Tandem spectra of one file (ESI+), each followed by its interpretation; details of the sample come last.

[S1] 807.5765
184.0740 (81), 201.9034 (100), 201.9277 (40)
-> Ion formula C46H81NO8P+; adduct and structure open. What was isolated is the M+1 isotope of that ion. The spectrum may be mixed. Retention time: 774 s. CE 25.

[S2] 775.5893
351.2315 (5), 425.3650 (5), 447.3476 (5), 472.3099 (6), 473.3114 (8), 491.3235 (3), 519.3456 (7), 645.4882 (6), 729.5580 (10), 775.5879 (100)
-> Ion formula C48H80NaO6+; adduct and structure open. This ion alone may not settle the call. Retention time: 830 s. CE 25.

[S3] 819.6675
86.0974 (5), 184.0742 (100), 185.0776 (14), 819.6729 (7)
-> Tentatively the lipid PC 38:0 (C46H92NO8P, [M+H]+). What was isolated is the M+1 isotope of that ion. Retention time: 806 s. CE 25.

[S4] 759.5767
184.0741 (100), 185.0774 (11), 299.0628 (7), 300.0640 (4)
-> Probably PC 34:2, C42H80NO8P, as [M+H]+. What was isolated is the M+1 isotope of that ion. Retention time: 810 s. CE 25.

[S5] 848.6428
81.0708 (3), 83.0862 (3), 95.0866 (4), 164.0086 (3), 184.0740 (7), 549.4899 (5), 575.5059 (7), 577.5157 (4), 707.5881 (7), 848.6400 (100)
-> By mass alone: 95.0866 C7H11+, 83.0862 C6H11+, 81.0708 C6H9+. Formula: undetermined. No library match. Retention time: 769 s. CE 25.

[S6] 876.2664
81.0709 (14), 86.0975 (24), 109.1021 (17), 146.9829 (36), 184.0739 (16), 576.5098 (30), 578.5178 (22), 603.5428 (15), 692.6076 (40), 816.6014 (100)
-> By mass alone: 109.1021 C8H13+, 86.0975 C5H12N+, 81.0709 C6H9+. Formula: undetermined. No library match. Retention time: 790 s. CE 25.

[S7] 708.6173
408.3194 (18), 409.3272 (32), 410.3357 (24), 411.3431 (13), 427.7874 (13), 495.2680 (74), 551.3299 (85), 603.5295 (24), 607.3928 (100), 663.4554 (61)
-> Tentative composition C43H82NO6+. The call may need more than this one scan. Much of the strong signal is not assigned to this ion. Retention time: 791 s. CE 25.

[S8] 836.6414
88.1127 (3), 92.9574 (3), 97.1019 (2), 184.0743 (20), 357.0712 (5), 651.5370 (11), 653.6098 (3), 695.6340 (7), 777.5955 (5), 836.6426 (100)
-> By mass alone: 97.1019 C7H13+, 88.1127 C5H14N+. Formula: undetermined. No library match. Retention time: 806 s. CE 25.

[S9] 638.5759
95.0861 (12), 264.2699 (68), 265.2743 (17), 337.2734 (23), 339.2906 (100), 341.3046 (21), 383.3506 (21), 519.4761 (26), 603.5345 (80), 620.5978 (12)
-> Ion formula C39H76NO5+; adduct and structure open. This scan alone may not settle the call. Retention time: 804 s. CE 25.

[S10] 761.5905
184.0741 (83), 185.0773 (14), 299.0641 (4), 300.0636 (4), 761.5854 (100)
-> Probably PC 34:1, C42H82NO8P, as [M+H]+. What was isolated is the M+1 isotope of that ion. Retention time: 791 s. CE 25.

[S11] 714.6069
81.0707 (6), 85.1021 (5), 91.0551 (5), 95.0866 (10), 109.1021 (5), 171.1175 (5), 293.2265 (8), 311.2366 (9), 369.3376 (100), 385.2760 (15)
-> Ion formula C45H80NO5+; adduct and structure open. Retention time: 791 s. CE 25.

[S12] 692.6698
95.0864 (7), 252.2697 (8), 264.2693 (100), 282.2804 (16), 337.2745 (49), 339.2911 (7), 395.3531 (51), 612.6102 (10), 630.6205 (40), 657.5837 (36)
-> By mass alone: 95.0864 C7H11+. Formula: undetermined. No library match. The spectrum may be mixed. Retention time: 824 s. CE 25.

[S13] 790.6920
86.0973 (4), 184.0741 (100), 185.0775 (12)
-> Lipid SM 40:0;O2 (C45H93N2O6P, [M+H]+); chains and positions are not fixed. What was isolated is the M+1 isotope of that ion. Retention time: 771 s. CE 25.

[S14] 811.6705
86.0973 (17, C5H12N+), 146.9823 (21, C2H5NaO4P+), 184.0741 (38), 185.0777 (5), 264.2694 (10, C16H35NNa+), 265.2724 (5), 606.6226 (5, C40H80NO2+), 628.6028 (83, C40H79NNaO2+), 752.5956 (100, C42H84NNaO6P+ (loss of C3H9N)), 811.6686 (58, precursor)
-> Probably SM 40:0;O2, C45H93N2O6P, as [M+Na]+. Retention time: 774 s. CE 25.

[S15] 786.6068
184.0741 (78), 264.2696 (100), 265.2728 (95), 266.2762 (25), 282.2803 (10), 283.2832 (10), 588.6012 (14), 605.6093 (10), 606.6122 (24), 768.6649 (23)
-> Ion formula C44H85NO8P+; adduct and structure open. The spectrum may be mixed. Retention time: 774 s. CE 25.

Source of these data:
Mass spectrometer: Thermo Q Exactive Plus Orbitrap
Method: positive mode, reversed phase C18
Run type: pooled QC
Sample: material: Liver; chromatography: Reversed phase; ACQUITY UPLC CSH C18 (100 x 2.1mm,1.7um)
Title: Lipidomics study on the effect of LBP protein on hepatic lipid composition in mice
